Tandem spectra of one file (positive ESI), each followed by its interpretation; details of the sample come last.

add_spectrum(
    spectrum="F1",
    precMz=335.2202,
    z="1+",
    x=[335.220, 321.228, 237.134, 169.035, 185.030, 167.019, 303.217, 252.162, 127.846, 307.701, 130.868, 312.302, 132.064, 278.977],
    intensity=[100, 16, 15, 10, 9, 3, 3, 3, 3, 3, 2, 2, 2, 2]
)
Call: Ion formula probably C18H32NaO4+. Another ion of the same compound would help confirm this. Eluted at 14.6 min.

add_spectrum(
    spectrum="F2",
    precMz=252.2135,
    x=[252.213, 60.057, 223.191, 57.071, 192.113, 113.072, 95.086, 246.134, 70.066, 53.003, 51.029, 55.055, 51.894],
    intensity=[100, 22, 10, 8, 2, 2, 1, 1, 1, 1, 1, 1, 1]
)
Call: Unknown. Eluted at 14.7 min.

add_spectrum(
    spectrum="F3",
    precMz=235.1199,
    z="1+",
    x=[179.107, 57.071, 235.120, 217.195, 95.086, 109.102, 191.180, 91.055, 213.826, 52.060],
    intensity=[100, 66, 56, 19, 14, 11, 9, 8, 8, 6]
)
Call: Low-mass fragments fit 109.102 C8H13+, 95.086 C7H11+, 91.055 C7H7+. Eluted at 14.7 min.

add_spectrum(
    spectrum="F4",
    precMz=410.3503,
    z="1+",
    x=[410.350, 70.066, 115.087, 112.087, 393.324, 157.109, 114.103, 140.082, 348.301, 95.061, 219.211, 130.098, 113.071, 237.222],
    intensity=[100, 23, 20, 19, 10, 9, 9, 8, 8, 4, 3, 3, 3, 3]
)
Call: Mass differences fit NH3 to 393.324. Low-mass fragments fit 157.109 C6H13N4O+, 140.082 C6H10N3O+, 130.098 C5H12N3O+, 115.087 C5H11N2O+, 114.103 C5H12N3+, 113.071 C5H9N2O+, 112.087 C5H10N3+, 95.061 C5H7N2+. Eluted at 14.8 min.

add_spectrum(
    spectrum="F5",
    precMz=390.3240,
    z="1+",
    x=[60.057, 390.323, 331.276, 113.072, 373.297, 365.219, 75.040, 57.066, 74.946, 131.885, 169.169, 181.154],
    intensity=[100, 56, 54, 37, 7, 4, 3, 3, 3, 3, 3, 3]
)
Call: Likely formula C22H39N5O ([M+H]+, ion C22H40N5O+). Estimated probability 0.72. Eluted at 14.8 min.
Annotated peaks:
113.072 = C5H9N2O+
331.276 = C21H35N2O+ (CH5N3 lost)
373.297 = C22H37N4O+ (NH3 lost)
390.323 = C22H40N5O+ (precursor)

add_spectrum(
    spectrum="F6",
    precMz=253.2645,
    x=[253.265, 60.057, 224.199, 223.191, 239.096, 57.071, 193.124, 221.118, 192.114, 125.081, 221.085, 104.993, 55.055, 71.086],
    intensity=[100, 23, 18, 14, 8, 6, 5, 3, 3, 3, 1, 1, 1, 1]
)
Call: Ion formula probably C16H33N2+. Another ion of the same compound would help confirm this. Eluted at 14.9 min.

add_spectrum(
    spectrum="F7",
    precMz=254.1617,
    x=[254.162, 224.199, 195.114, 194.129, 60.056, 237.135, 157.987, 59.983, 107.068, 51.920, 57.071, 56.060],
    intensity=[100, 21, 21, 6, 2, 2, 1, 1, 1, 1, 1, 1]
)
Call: Ion formula probably C11H20N5O2+. This spectrum alone may not be enough to confirm it. Estimated probability 0.58. Eluted at 15.2 min.
Annotated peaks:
194.129 = C10H16N3O+ (CH4N2O lost)
195.114 = C10H15N2O2+ (CH5N3 lost)
237.135 = C11H17N4O2+ (NH3 lost)
254.162 = C11H20N5O2+ (precursor)
Possible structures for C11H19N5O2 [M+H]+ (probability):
Verpacamide A, NC(N)=NCCCC1NC(=O)C2CCCN2C1=O: 0.30
other: 0.70

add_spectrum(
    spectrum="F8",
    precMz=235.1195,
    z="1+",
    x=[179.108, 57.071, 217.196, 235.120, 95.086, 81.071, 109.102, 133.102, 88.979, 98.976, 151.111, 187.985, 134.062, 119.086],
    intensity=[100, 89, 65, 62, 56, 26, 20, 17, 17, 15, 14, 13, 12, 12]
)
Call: Low-mass fragments fit 133.102 C10H13+, 119.086 C9H11+, 109.102 C8H13+, 95.086 C7H11+, 81.071 C6H9+. Eluted at 15.2 min.

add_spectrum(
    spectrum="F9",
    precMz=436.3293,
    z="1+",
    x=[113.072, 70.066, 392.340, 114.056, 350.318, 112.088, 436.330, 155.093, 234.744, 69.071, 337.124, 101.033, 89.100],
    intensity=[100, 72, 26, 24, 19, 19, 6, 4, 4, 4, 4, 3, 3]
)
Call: Mass differences fit CO2 to 392.340. Low-mass fragments fit 114.056 C5H8NO2+, 113.072 C5H9N2O+, 112.088 C5H10N3+. Eluted at 15.3 min.

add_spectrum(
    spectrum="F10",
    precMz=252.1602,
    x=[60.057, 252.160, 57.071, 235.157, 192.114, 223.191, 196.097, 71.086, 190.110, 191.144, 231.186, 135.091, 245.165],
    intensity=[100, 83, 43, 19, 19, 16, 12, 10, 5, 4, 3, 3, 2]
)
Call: Likely formula C14H21NO3 ([M+H]+, ion C14H22NO3+). Estimated probability 0.87. Eluted at 15.3 min.
Annotated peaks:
57.071 = C4H9+
71.086 = C5H11+
196.097 = C10H14NO3+ (C4H8 lost)
235.157 = C14H21NO2+•
252.160 = C14H22NO3+ (precursor)
Possible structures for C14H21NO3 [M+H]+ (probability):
2,6-Di-tert-butyl-4-nitrophenol, CC(C)(C)c1cc([N+](=O)[O-])cc(C(C)(C)C)c1O: 0.15
other: 0.85

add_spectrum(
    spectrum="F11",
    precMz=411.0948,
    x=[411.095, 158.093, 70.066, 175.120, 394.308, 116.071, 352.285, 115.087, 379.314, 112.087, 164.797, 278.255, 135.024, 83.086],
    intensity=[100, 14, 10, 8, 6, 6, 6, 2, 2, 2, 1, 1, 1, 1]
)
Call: Low-mass fragments fit 158.093 C6H12N3O2+, 116.071 C5H10NO2+, 115.087 C5H11N2O+, 112.087 C5H10N3+, 83.086 C6H11+. Eluted at 15.3 min.

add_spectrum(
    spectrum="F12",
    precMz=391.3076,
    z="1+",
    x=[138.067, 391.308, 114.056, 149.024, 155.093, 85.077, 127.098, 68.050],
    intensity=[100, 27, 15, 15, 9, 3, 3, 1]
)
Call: Ranked ion formulas (unconfirmed): C22H39N4O2+ 0.71. The first would be C22H38N4O2 as [M+H]+. Under C22H39N4O2+: main product ions: 155.093 C6H11N4O+, 138.067 C6H8N3O+, 114.056 C5H8NO2+. Eluted at 15.5 min.

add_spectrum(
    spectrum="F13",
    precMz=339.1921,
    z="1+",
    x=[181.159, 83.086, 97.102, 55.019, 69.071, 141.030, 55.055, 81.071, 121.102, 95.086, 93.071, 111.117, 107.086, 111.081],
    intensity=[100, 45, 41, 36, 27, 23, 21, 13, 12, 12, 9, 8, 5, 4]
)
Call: Ranked ion formulas (unconfirmed): C17H27N2O5+ 0.87. The first would be C17H26N2O5 as [M+H]+. Under C17H27N2O5+: fragments: 181.159 C12H21O+, 141.030 C5H5N2O3+, 121.102 C9H13+, 111.117 C8H15+, 111.081 C7H11O+, 107.086 C8H11+, 97.102 C7H13+, 95.086 C7H11+, 93.071 C7H9+, 83.086 C6H11+, 81.071 C6H9+, 69.071 C5H9+, 55.055 C4H7+, 55.019 C3H3O+. Eluted at 15.5 min.

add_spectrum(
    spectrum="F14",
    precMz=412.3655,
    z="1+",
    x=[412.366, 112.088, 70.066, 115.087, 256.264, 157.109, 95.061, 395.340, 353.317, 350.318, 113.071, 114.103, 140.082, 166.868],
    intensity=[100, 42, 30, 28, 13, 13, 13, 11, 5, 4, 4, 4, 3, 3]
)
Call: [M+H]+ of C22H45N5O2; a weak lead is CCCCCCCCCCCCCCCC(=O)NC(CCCN=C(N)N)C(N)=O or something close to it. Estimated probability 0.51. Eluted at 15.6 min.
Annotated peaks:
70.066 = C4H8N+
95.061 = C5H7N2+
112.088 = C5H10N3+
113.071 = C5H9N2O+
114.103 = C5H12N3+
115.087 = C5H11N2O+
140.082 = C6H10N3O+
157.109 = C6H13N4O+
256.264 = C16H34NO+
350.318 = C21H40N3O+ (CH6N2O lost)
353.317 = C21H41N2O2+ (CH5N3 lost)
395.340 = C22H43N4O2+ (NH3 lost)
412.366 = C22H46N5O2+ (precursor)
Possible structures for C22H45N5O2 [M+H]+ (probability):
CCCCCCCCCCCCCCCC(=O)NC(CCCN=C(N)N)C(N)=O: 0.37
CCCCCCCCCCCCCCCC(=O)NC(=O)C(N)CCCN=C(N)N: 0.19
other: 0.44

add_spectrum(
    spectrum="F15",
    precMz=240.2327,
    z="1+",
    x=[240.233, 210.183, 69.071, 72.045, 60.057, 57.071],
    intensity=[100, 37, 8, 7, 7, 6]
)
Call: Ion formula probably C15H30NO+. Eluted at 15.6 min.

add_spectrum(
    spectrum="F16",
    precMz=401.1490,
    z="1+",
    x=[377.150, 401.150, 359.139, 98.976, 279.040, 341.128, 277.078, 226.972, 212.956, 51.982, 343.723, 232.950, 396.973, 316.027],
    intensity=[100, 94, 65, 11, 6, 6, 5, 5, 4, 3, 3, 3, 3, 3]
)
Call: Reads as metal adduct ion. Estimated probability 0.67. Eluted at 15.7 min.

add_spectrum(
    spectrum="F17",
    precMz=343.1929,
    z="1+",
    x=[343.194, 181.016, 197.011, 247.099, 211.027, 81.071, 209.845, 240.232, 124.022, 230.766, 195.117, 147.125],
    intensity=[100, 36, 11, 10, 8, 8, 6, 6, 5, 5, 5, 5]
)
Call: Low-mass fragments fit 147.125 C5H15N4O+, 81.071 C6H9+. Eluted at 15.7 min.

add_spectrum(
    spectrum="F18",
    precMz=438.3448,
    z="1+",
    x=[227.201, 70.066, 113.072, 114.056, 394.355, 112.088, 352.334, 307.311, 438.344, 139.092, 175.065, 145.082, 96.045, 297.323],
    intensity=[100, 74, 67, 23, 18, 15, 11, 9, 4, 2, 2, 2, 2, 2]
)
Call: Mass differences fit CO2 to 394.355. Low-mass fragments fit 114.056 C5H8NO2+, 113.072 C5H9N2O+, 112.088 C5H10N3+. Eluted at 15.9 min.

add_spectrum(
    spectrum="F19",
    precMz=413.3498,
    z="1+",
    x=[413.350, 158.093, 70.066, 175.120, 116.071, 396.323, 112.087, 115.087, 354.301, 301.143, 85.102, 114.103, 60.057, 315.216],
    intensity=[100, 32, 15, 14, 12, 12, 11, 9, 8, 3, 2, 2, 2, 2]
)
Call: [M+H]+ of C22H44N4O3; probably C16:0 N-Acyl Arginine, CCCCCCCCCCCCCCCC(=O)NC(CCCN=C(N)N)C(=O)O or a near isomer. Class: Carboxylic acids and derivatives. Estimated probability 0.78. Eluted at 15.9 min.
Annotated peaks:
70.066 = C4H8N+
85.102 = C6H13+
112.087 = C5H10N3+
114.103 = C5H12N3+
115.087 = C5H11N2O+
116.071 = C5H10NO2+
158.093 = C6H12N3O2+
175.120 = C6H15N4O2+
354.301 = C21H40NO3+ (CH5N3 lost)
396.323 = C22H42N3O3+ (NH3 lost)
413.350 = C22H45N4O3+ (precursor)
Possible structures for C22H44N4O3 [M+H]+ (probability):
C16:0 N-Acyl Arginine, CCCCCCCCCCCCCCCC(=O)NC(CCCN=C(N)N)C(=O)O: 0.46
CCCCCCCCCCCCCCCC(=O)N(CCCC(N)C(=O)O)C(=N)N: 0.05
other: 0.49

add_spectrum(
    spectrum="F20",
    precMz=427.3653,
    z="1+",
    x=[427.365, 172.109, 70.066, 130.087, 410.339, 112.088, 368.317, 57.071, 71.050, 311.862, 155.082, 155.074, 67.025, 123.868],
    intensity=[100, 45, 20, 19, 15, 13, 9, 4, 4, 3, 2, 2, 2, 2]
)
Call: [M+H]+ of C23H46N4O3; a weak lead is CCCCCCCCCCCCCCCC(=O)NC(CCCN=C(N)N)C(=O)OC or something close to it. Estimated probability 0.69. Eluted at 16.2 min.
Annotated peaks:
57.071 = C4H9+
70.066 = C4H8N+
71.050 = C4H7O+
112.088 = C5H10N3+
130.087 = C6H12NO2+
155.082 = C7H11N2O2+
172.109 = C7H14N3O2+
368.317 = C22H42NO3+ (CH5N3 lost)
410.339 = C23H44N3O3+ (NH3 lost)
427.365 = C23H47N4O3+ (precursor)
Possible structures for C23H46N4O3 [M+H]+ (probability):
CCCCCCCCCCCCCCCC(=O)NC(CCCN=C(N)N)C(=O)OC: 0.69
other: 0.31

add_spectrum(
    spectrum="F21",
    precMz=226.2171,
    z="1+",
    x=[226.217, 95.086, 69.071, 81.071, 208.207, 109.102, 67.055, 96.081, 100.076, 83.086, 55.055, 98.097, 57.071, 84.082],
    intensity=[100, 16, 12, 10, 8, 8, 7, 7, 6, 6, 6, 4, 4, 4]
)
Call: Likely formula C14H27NO ([M+H]+, ion C14H28NO+). Estimated probability 0.82. Eluted at 16.2 min.
Annotated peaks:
55.055 = C4H7+
57.071 = C4H9+
67.055 = C5H7+
69.071 = C5H9+
81.071 = C6H9+
83.086 = C6H11+
84.082 = C5H10N+
95.086 = C7H11+
96.081 = C6H10N+
98.097 = C6H12N+
100.076 = C5H10NO+
109.102 = C8H13+
208.207 = C14H26N+ (H2O lost)
226.217 = C14H28NO+ (precursor)

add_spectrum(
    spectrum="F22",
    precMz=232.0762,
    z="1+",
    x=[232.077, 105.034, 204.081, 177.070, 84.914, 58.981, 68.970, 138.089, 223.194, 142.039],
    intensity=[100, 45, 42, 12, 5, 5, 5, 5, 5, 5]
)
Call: [M+H-H2O]+ of C16H11NO2, probably 2-Cyano-3,3-diphenylacrylic acid, N#CC(C(=O)O)=C(c1ccccc1)c1ccccc1. Class: Benzene and substituted derivatives. Estimated probability 0.76. Eluted at 16.2 min.
Annotated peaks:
105.034 = C7H5O+
177.070 = C14H9+ (C2HNO lost)
204.081 = C15H10N+ (CO lost)
232.077 = C16H10NO+ (precursor)
Possible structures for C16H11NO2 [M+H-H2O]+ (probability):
2-Cyano-3,3-diphenylacrylic acid, N#CC(C(=O)O)=C(c1ccccc1)c1ccccc1: 0.76
other: 0.24

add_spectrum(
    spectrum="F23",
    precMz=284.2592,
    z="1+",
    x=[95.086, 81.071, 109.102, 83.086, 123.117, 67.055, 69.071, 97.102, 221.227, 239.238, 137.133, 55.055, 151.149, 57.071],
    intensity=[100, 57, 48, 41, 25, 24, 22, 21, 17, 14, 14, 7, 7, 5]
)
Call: Ion formula probably C17H34NO2+. Estimated probability 0.82. Eluted at 16.2 min.
Annotated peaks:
55.055 = C4H7+
57.071 = C4H9+
67.055 = C5H7+
69.071 = C5H9+
81.071 = C6H9+
83.086 = C6H11+
95.086 = C7H11+
97.102 = C7H13+
109.102 = C8H13+
123.117 = C9H15+
137.133 = C10H17+
151.149 = C11H19+
221.227 = C16H29+ (CH5NO2 lost)
239.238 = C16H31O+ (CH3NO lost)

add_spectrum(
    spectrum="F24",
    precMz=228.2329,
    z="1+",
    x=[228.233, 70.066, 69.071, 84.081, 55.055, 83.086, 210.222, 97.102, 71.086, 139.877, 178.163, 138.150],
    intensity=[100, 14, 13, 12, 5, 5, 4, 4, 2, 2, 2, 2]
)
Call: Likely formula C14H29NO ([M+H]+, ion C14H30NO+). Estimated probability 0.83. Eluted at 16.7 min.
Annotated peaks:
55.055 = C4H7+
69.071 = C5H9+
70.066 = C4H8N+
71.086 = C5H11+
83.086 = C6H11+
84.081 = C5H10N+
97.102 = C7H13+
210.222 = C14H28N+ (H2O lost)
228.233 = C14H30NO+ (precursor)

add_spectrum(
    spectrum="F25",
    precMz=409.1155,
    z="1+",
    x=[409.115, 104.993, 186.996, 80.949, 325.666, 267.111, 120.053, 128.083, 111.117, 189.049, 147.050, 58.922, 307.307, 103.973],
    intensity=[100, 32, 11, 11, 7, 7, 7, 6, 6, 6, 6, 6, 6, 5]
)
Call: Low-mass fragments fit 128.083 C5H10N3O+, 111.117 C8H15+. Eluted at 16.8 min.

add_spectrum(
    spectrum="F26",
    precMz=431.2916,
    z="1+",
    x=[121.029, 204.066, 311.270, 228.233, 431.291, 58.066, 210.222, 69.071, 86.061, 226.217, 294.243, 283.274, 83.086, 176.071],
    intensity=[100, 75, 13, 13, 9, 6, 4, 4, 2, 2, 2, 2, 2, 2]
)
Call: Ion formula probably C25H39N2O4+. Estimated probability 0.81. Eluted at 17.0 min.
Annotated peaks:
58.066 = C3H8N+
69.071 = C5H9+
121.029 = C7H5O2+
204.066 = C11H10NO3+
210.222 = C14H28N+
228.233 = C14H30NO+
311.270 = C18H35N2O2+
431.291 = C25H39N2O4+ (precursor)

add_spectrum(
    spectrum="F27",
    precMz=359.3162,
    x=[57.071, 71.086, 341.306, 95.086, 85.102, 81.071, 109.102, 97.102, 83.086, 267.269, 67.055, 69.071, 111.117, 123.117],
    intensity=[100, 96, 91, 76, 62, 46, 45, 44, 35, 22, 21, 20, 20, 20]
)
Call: Probably MG 18:0, C21H42O4, as [M+H]+. Estimated probability 0.75. Eluted at 17.4 min.
Annotated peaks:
57.071 = C4H9+
67.055 = C5H7+
69.071 = C5H9+
71.086 = C5H11+
81.071 = C6H9+
83.086 = C6H11+
85.102 = C6H13+
95.086 = C7H11+
97.102 = C7H13+
109.102 = C8H13+
111.117 = C8H15+
123.117 = C9H15+
267.269 = C18H35O+ (C3H8O3 lost)
341.306 = C21H41O3+ (H2O lost)

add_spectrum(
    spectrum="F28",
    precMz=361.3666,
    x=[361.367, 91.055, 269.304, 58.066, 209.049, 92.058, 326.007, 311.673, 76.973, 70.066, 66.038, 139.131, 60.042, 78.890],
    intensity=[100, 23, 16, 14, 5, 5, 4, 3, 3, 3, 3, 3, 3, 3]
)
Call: The ion is C25H46N+. The selected precursor is its M+1 isotope peak. Eluted at 17.5 min.

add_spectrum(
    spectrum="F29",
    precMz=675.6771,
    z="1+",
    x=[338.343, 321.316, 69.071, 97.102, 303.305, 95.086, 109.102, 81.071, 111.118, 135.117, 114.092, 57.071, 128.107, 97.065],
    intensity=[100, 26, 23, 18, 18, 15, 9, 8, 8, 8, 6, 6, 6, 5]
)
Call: A weak lead: FA 22:1 amide, C22H43NO, [2M+H]+. Another ion of the same compound would help confirm this. Estimated probability 0.61. Eluted at 17.9 min.
Annotated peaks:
57.071 = C4H9+
69.071 = C5H9+
81.071 = C6H9+
95.086 = C7H11+
97.065 = C6H9O+
97.102 = C7H13+
109.102 = C8H13+
111.118 = C8H15+
114.092 = C6H12NO+
128.107 = C7H14NO+
135.117 = C10H15+
303.305 = C22H39+
321.316 = C22H41O+
338.343 = C22H44NO+

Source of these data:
Organism: Pseudomonas fluorescens
MS platform: Q Exactive
Preparation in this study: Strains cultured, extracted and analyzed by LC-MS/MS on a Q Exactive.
Strain: FW300-N2E3
Title: Tiny Earth JGI strains Batch 1
Repository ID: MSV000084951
